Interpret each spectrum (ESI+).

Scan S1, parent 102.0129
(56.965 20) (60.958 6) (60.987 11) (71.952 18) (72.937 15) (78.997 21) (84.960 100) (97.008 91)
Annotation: Reads as inorganic or metal-containing ion. (p = 0.80). Eluted at 0.2 min.

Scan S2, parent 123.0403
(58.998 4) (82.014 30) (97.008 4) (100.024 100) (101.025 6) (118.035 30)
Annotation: Likely magnesium adduct ion: MgC4H7N2O+. (p = 0.89). Eluted at 0.2 min.

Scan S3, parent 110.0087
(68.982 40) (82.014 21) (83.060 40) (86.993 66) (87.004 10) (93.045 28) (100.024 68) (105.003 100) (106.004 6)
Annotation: Likely magnesium adduct ion: MgC3H4NO2+. (p = 0.96). Eluted at 0.2 min.

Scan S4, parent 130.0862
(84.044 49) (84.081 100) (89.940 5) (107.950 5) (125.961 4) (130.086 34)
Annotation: Tentatively Pipecolic acid, O=C(O)C1CCCCN1 (C6H11NO2, [M+H]+). Likely class: Carboxylic acids and derivatives. (p = 0.69). Eluted at 0.2 min.
Peak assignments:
84.044: C4H6NO+ (C2H6O lost)
84.081: C5H10N+ (CH2O2 lost)
130.086: C6H12NO2+ (precursor)
Candidates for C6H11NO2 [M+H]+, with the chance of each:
0.69 Pipecolic acid, O=C(O)C1CCCCN1
0.31 not listed

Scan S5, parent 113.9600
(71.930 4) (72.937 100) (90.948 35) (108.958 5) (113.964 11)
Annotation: Reads as inorganic or metal-containing ion. (p = 0.80). Eluted at 0.2 min.

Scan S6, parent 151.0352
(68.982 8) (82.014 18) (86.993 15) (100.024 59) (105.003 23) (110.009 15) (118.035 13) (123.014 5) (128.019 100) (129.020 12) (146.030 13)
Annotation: Likely magnesium adduct ion: MgC5H7N2O2+. (p = 0.79). Eluted at 0.2 min.

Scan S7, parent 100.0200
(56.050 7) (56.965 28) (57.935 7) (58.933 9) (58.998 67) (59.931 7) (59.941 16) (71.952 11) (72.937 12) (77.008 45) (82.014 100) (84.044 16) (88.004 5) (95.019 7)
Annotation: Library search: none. Formula: undetermined. Eluted at 0.2 min.

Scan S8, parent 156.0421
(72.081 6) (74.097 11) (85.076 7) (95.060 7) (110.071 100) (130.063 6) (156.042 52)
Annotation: Reads as inorganic or metal-containing ion. A better scan would help confirm this. (p = 0.78). Eluted at 0.2 min.

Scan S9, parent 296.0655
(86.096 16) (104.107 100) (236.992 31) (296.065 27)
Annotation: [M+K]+ of C8H20NO6P, probably Glycero-3-phosphocholine, C[N+](C)(C)CCOP(=O)([O-])OCC(O)CO. Likely class: Glycerophospholipids. (p = 0.87). Eluted at 0.3 min.
Peak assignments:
86.096: C5H12N+
104.107: C5H14NO+ choline
236.992: C5H11KO6P+ (piece *CCOP(=O)([O-])OCC(O)CO)
296.065: C8H20KNO6P+ (precursor)
Candidates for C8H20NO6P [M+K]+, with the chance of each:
0.87 Glycero-3-phosphocholine, C[N+](C)(C)CCOP(=O)([O-])OCC(O)CO
0.13 not listed

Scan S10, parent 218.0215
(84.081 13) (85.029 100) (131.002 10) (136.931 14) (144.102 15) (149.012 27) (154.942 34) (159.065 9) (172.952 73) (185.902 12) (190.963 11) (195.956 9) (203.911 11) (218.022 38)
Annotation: Ion formula probably C9H9KNO3+. Another ion of the same compound would help confirm this. Eluted at 0.3 min.

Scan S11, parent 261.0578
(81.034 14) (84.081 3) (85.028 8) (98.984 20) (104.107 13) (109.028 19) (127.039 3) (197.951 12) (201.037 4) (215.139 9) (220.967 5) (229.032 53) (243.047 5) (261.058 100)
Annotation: Likely formula C8H14O8 ([M+Na]+, ion C8H14NaO8+). (p = 0.87). Eluted at 0.3 min.
Peak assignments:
81.034: C5H5O+
85.028: C4H5O2+
109.028: C6H5O2+
127.039: C6H7O3+
201.037: C6H10NaO6+ (C2H4O2 lost)
229.032: C7H10NaO7+ (CH4O lost)
243.047: C8H12NaO7+ (H2O lost)
261.058: C8H14NaO8+ (precursor)
Candidates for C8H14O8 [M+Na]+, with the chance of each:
0.21 mucic acid dimethyl ester, COC(=O)C(O)C(O)C(O)C(O)C(=O)OC
0.79 not listed

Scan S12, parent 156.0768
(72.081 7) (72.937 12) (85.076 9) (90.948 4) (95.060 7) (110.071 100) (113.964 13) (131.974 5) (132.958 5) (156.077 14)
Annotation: [M+H]+ of C6H9N3O2, probably histidine, NC(Cc1c[nH]cn1)C(=O)O. Likely class: Carboxylic acids and derivatives. (p = 0.90). Eluted at 0.3 min.
Peak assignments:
72.081: C4H10N+ (C2N2O2 lost)
85.076: C4H9N2+ (C2HNO2 lost)
95.060: C5H7N2+ (CH3NO2 lost)
110.071: C5H8N3+ histidine immonium
156.077: C6H10N3O2+ (precursor)
Candidates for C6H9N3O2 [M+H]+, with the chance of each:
0.90 histidine, NC(Cc1c[nH]cn1)C(=O)O
0.10 not listed

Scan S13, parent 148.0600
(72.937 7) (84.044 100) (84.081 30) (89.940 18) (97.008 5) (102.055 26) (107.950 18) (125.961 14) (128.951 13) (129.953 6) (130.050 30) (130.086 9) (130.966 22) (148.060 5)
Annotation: [M+H]+ of C5H9NO4, probably glutamic acid, NC(CCC(=O)O)C(=O)O. Likely class: Carboxylic acids and derivatives. A better scan would help confirm this. (p = 0.89). Eluted at 0.3 min.
Peak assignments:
84.044: C4H6NO+ (CH2O2 + H2O lost)
102.055: C4H8NO2+ (CH2O2 lost)
130.050: C5H8NO3+ (H2O lost)
148.060: C5H10NO4+ (precursor)
Candidates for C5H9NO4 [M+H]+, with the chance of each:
0.89 glutamic acid, NC(CCC(=O)O)C(=O)O
0.11 not listed

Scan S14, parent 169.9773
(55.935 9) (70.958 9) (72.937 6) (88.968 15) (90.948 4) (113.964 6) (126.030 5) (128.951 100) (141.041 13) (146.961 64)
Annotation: Reads as inorganic or metal-containing ion. (p = 0.80). Eluted at 0.3 min.

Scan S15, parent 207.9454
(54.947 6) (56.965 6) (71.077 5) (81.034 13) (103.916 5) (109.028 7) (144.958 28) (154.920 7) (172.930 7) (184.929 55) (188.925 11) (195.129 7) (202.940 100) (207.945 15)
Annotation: Reads as inorganic or metal-containing ion. (p = 0.80). Eluted at 0.3 min.

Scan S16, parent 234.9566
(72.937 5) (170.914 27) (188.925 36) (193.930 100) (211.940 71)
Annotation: Reads as inorganic or metal-containing ion. (p = 0.80). Eluted at 0.3 min.

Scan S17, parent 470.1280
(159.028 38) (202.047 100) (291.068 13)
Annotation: Ion formula probably C19H21N5NaO8+. (p = 0.52). Eluted at 0.3 min.
Peak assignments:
159.028: C5H4N4NaO+
202.047: C9H9NNaO3+

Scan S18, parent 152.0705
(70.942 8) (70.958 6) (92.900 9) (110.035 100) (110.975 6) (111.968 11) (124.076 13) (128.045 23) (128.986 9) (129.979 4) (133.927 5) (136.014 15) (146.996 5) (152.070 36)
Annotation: Composition C8H10NO2+; not identified further. A better scan would help confirm this. Eluted at 0.4 min.

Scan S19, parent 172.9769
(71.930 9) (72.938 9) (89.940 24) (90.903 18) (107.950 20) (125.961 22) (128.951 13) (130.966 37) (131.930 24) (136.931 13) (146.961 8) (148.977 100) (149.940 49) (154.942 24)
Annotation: Reads as inorganic or metal-containing ion. (p = 0.80). Eluted at 0.4 min.

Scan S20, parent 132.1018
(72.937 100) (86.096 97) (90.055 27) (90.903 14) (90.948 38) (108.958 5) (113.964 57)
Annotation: Composition C6H14NO2+; not identified further. Much of the strong signal is not assigned to this ion. Eluted at 0.4 min.

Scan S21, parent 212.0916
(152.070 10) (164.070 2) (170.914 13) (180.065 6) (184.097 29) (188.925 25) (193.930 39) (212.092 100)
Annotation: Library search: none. Formula: undetermined. Mass differences fit CO to 184.097, CH4O to 180.065, C2H4O2 to 152.070. Eluted at 0.4 min.

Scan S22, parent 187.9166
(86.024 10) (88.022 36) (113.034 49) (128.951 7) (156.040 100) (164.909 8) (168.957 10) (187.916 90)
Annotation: Reads as inorganic or metal-containing ion. A better scan would help confirm this. (p = 0.78). Eluted at 0.4 min.

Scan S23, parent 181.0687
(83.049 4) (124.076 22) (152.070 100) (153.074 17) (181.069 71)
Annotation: Composition C9H10NO3+; not identified further. What was isolated is the M+1 isotope of that ion. (p = 0.97). Eluted at 0.4 min.

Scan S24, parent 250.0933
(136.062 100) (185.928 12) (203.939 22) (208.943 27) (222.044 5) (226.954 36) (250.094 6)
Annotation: Ion formula probably C10H12N5O3+. A better scan would help confirm this. (p = 0.70). Eluted at 0.5 min.
Peak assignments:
136.062: C5H6N5+
250.094: C10H12N5O3+ (precursor)
Candidates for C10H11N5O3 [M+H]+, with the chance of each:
0.10 Nc1ncnc2c1ncn2C1OC(CO)C2OC21
0.04 2-(6-aminopurin-9-yl)-5-methylideneoxolane-3,4-diol, C=C1OC(n2cnc3c(N)ncnc32)C(O)C1O
0.03 2-(6-aminopurin-9-yl)-5-methyl-2,3-dihydrofuran-3,4-diol, CC1=C(O)C(O)C(n2cnc3c(N)ncnc32)O1
0.83 not listed

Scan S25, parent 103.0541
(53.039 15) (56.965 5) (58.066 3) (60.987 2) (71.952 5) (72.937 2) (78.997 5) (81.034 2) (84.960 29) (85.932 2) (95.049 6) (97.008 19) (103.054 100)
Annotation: Composition C8H7+; not identified further. Another ion of the same compound would help confirm this. Eluted at 0.5 min.

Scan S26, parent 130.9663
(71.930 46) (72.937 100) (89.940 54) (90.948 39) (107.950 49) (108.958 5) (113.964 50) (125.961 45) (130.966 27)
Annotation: Reads as inorganic or metal-containing ion. (p = 0.80). Eluted at 0.5 min.

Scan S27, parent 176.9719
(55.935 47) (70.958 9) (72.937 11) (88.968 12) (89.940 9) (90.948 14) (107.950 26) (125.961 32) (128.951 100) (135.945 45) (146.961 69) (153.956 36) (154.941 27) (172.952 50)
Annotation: Likely iron adduct ion: FeC4H6N2ONa+. (p = 0.95). Eluted at 0.6 min.

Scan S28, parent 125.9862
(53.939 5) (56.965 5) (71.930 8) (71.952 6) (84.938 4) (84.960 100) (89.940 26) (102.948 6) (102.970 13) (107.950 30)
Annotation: Reads as inorganic or metal-containing ion. (p = 0.80). Eluted at 0.6 min.

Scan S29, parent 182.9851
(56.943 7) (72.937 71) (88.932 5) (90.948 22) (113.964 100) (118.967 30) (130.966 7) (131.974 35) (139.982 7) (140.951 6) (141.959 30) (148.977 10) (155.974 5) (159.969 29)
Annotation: Reads as inorganic or metal-containing ion. (p = 0.80). Eluted at 0.6 min.

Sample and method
Organism or sample type: Mus musculus
MS platform: Q Exactive
Method: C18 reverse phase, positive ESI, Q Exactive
Extract: methanol-water (1:1)
Sex: female
Data set: ABX 3D Mouse Plates 17-21
MassIVE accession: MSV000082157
